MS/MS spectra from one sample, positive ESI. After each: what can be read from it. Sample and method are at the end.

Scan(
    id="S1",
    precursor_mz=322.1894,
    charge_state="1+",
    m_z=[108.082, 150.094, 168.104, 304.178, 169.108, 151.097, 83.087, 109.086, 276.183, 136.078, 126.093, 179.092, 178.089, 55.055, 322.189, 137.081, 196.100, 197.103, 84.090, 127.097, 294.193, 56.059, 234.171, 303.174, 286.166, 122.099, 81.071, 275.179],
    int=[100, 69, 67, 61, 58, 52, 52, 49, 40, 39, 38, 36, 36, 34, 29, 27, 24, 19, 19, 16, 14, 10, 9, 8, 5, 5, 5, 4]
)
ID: Losses from the precursor: H2O to 304.178, CO to 294.193, CH2O2 to 276.183. No confident formula. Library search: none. Retention 4.8 min.

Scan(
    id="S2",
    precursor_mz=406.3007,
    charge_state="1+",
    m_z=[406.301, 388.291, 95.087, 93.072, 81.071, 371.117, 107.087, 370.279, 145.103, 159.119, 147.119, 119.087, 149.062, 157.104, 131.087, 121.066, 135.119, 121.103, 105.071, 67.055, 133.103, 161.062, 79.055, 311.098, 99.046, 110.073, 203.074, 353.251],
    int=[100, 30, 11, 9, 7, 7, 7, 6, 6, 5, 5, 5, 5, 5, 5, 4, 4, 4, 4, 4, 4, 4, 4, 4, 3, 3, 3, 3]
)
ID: Losses from the precursor: H2O to 388.291, 2 H2O to 370.279. No confident formula. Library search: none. Retention 4.8 min.

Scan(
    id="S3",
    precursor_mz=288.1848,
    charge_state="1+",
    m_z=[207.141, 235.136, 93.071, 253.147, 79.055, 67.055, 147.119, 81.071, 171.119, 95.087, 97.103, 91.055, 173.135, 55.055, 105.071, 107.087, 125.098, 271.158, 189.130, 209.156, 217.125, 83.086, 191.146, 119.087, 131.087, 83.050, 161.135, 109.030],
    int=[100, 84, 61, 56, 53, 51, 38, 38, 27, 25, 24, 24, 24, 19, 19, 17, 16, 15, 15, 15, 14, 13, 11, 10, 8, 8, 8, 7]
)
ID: Losses from the precursor: NH3 to 271.158, H2O + NH3 to 253.147. No confident formula. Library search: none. Retention 5.0 min.

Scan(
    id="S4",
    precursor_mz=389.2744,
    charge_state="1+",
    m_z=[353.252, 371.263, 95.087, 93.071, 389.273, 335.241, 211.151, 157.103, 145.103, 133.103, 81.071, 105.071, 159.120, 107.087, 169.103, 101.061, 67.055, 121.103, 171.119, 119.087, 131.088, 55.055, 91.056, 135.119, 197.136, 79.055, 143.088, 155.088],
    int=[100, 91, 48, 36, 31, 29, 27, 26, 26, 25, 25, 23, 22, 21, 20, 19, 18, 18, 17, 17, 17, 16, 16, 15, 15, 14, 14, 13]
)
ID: Losses from the precursor: H2O to 371.263, 2 H2O to 353.252. No confident formula. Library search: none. Retention 5.1 min.

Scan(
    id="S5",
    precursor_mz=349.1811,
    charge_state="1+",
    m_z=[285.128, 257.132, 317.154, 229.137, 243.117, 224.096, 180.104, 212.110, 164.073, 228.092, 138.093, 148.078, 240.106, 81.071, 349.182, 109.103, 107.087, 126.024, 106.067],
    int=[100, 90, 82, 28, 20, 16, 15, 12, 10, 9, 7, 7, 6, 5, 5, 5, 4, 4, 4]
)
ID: Likely metal adduct ion. Retention 5.3 min.

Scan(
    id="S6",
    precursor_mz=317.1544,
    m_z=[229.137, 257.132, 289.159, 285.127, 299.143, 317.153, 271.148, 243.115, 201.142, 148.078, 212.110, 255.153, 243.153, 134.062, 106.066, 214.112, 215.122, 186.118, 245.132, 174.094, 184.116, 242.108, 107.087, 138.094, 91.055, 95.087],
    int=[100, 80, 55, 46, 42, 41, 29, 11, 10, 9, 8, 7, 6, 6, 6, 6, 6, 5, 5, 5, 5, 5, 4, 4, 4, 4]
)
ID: Losses from the precursor: H2O to 299.143, CO to 289.159, CH4O to 285.127, C2H4O2 to 257.132. No confident formula. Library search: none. Retention 5.3 min.

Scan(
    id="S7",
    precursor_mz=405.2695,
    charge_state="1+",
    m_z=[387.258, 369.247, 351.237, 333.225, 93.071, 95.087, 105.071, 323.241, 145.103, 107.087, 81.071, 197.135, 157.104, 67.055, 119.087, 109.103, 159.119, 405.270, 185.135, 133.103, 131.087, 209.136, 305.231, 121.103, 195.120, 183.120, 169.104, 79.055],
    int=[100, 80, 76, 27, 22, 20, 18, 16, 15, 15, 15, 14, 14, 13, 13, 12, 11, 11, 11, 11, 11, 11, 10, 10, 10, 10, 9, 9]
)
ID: Losses from the precursor: H2O to 387.258, 2 H2O to 369.247, 3 H2O to 351.237. No confident formula. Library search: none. Retention 5.5 min.

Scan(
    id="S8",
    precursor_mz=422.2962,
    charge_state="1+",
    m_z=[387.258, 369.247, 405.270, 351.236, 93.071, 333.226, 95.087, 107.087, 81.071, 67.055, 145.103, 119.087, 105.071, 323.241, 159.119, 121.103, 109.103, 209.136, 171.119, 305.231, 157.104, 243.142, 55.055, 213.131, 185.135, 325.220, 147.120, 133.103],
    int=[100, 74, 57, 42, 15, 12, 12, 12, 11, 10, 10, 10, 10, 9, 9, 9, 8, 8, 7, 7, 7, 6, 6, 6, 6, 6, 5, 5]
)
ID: Losses from the precursor: NH3 to 405.270, H2O + NH3 to 387.258. No confident formula. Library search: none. Retention 5.6 min.

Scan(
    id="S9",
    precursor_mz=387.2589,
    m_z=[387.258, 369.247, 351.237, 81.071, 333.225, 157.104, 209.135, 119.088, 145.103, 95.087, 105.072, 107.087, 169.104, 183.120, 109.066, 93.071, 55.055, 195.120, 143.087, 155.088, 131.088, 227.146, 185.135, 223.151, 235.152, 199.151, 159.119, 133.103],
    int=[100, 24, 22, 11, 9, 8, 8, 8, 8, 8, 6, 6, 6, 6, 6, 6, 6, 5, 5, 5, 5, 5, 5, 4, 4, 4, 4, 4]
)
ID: Losses from the precursor: H2O to 369.247, 2 H2O to 351.237. No confident formula. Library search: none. Retention 5.6 min.

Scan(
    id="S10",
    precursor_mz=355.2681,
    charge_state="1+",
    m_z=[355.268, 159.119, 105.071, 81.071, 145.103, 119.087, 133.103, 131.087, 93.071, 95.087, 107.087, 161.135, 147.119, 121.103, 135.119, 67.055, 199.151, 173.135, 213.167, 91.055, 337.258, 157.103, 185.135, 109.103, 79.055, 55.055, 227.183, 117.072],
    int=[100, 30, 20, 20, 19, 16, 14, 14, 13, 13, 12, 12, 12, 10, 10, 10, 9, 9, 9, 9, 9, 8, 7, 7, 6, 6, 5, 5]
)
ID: Losses from the precursor: H2O to 337.258. No confident formula. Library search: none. Retention 5.6 min.

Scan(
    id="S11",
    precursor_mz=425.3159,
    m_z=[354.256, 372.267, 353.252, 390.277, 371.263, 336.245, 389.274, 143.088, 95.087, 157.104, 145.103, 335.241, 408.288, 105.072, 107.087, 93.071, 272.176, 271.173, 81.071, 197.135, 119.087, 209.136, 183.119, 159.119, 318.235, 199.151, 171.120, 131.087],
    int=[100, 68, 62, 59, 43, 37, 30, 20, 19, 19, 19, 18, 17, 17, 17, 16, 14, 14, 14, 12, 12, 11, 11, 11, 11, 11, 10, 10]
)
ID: Losses from the precursor: NH3 to 408.288, H2O + NH3 to 390.277. No confident formula. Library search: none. Retention 5.7 min.

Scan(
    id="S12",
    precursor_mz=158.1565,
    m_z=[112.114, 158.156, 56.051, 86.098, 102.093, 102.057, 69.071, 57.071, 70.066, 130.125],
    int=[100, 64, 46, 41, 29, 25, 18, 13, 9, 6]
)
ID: Losses from the precursor: C2H6O to 112.114, C4H8 to 102.093. No confident formula. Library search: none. Retention 6.0 min.

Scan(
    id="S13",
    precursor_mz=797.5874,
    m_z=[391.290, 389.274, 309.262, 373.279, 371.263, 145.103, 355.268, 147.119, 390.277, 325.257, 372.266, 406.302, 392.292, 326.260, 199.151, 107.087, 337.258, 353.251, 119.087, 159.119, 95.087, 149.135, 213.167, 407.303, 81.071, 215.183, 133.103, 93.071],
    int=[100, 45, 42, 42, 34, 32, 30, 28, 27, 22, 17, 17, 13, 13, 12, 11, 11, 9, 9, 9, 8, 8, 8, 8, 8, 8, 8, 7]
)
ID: Tentative composition C42H82N2NaO10+. Another ion of the same compound would help confirm this. Retention 6.5 min.

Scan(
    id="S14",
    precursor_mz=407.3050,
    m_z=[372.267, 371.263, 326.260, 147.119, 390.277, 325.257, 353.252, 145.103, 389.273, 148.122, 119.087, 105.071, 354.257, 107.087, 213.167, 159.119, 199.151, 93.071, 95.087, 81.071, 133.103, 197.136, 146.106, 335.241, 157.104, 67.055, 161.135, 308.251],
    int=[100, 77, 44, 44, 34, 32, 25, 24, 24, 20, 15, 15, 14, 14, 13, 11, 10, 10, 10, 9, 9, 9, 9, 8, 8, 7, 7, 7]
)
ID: Losses from the precursor: NH3 to 390.277, H2O + NH3 to 372.267. No confident formula. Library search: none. Retention 6.5 min.

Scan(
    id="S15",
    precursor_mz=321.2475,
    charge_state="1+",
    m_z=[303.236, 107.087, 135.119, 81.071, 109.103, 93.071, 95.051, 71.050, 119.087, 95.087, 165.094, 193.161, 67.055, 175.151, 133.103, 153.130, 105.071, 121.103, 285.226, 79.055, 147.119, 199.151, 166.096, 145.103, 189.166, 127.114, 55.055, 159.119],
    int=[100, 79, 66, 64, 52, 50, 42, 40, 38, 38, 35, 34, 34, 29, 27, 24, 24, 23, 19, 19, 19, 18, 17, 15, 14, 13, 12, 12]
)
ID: Losses from the precursor: H2O to 303.236, 2 H2O to 285.226. No confident formula. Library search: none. Retention 6.5 min.

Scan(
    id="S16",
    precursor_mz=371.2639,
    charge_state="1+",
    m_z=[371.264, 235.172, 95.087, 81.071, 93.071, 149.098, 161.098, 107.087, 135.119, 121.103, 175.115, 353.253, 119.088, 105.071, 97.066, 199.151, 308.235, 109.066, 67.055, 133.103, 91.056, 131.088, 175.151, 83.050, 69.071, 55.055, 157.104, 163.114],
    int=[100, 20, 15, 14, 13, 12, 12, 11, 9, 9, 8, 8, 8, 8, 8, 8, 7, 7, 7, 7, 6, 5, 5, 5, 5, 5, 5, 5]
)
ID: Losses from the precursor: H2O to 353.253. No confident formula. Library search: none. Retention 7.0 min.

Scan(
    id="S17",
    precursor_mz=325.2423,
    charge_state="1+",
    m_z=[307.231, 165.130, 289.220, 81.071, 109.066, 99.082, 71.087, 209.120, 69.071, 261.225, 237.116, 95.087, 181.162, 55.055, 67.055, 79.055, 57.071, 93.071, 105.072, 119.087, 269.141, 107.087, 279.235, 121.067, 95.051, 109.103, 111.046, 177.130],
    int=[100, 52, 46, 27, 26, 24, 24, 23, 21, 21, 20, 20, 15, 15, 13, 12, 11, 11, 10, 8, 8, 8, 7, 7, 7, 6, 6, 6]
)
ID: Losses from the precursor: H2O to 307.231, 2 H2O to 289.220, CH2O2 + H2O to 261.225. No confident formula. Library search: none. Retention 7.0 min.

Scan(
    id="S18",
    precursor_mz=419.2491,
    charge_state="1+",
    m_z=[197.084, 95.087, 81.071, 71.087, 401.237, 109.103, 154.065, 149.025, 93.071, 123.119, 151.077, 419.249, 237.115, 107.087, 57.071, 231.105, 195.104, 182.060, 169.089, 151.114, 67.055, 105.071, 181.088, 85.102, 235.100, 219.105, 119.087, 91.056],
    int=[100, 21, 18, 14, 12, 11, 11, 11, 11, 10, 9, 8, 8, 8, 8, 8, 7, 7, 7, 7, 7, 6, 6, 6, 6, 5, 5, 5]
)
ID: Losses from the precursor: H2O to 401.237. Formula candidates: C27H32FN2O+ (score 0.93, explains 57%). Top candidate: [M+H]+ of C27H31FN2O. If C27H32FN2O+: fragment formulas: 401.237 C27H30FN2+, 182.060 C12H8NO+, 154.065 C11H8N+, 119.087 C6H12FO+, 107.087 C5H12FO+, 105.071 C5H10FO+, 93.071 C4H10FO+, 91.056 C4H8FO+. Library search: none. Retention 7.4 min.

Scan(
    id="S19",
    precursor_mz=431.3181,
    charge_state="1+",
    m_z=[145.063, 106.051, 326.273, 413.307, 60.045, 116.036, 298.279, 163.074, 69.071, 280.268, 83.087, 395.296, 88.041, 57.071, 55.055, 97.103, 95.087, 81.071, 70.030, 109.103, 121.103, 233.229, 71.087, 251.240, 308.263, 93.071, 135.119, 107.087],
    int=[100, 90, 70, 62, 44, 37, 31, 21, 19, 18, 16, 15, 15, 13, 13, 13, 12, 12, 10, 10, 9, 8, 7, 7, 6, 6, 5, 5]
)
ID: Losses from the precursor: H2O to 413.307, 2 H2O to 395.296. No confident formula. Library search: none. Retention 7.5 min.

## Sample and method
Sample origin: Mus musculus
Mass spectrometer: Q Exactive
Study: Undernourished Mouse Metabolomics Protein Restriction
